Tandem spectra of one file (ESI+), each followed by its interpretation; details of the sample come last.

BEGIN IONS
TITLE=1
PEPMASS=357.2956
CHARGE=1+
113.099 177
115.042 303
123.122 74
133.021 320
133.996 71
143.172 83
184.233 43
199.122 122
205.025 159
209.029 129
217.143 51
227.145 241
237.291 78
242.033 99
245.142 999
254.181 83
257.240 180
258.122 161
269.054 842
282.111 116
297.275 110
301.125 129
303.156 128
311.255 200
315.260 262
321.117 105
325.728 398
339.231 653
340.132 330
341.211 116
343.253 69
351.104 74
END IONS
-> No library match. No formula scored well. Neutral losses: C2H6O to 311.255, C2H4O2 to 297.275. Retention time: 19.6 min.

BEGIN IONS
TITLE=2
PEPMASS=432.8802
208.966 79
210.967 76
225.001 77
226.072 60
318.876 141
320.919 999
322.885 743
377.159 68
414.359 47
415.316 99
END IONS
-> Likely inorganic or metal-containing ion. This scan alone may not settle the call. Retention time: 18.3 min.

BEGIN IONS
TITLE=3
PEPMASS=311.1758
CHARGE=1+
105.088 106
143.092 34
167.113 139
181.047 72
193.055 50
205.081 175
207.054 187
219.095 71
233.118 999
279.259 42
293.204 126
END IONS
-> Best ion formula, uncertain: C19H23N2O2+. This scan alone may not settle the call. Retention time: 18.2 min.

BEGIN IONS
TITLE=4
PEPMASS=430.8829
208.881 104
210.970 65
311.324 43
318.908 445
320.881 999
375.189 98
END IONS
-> Likely inorganic or metal-containing ion. Retention time: 18.0 min.

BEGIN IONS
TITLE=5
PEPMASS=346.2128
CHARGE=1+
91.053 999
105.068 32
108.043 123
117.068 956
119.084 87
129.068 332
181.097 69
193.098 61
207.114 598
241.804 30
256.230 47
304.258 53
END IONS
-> Best ion formula, uncertain: C19H28N3O3+. Retention time: 16.5 min.

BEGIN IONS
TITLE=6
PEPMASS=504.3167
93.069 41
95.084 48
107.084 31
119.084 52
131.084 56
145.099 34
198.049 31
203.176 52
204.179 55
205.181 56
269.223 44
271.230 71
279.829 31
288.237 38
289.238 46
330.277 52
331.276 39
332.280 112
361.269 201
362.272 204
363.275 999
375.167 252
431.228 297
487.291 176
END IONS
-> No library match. No formula scored well. Neutral losses: NH3 to 487.291. Retention time: 17.5 min.

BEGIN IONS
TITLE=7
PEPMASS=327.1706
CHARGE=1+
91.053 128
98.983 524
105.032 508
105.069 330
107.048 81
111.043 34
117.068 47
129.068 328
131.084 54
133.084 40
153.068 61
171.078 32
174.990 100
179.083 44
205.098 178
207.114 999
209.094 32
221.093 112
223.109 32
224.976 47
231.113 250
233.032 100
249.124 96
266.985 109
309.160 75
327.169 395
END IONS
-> Best ion formula, uncertain: C19H23N2O3+. This scan alone may not settle the call. Retention time: 17.3 min.

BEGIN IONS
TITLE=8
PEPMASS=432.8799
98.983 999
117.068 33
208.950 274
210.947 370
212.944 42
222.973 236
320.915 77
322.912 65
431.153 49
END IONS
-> Likely inorganic or metal-containing ion. Retention time: 19.6 min.

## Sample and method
Species: Homo sapiens
Acquired on: LTQ Orbitrap Velos
Preparation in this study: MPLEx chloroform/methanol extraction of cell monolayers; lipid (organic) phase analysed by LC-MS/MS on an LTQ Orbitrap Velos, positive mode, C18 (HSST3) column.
This injection: time: 7 h; treatment: pandemic H1N1 influenza virus (Cal04); strain: Calu-3; extract: MPLEx chloroform/methanol, organic phase (lipids); method: lipidomics LC-MS/MS, positive mode, C18 column, LTQ Orbitrap Velos; material: cultured lung cells, lipid extract
Title: Human Calu-3 cell lipidome response to H1N1
Repository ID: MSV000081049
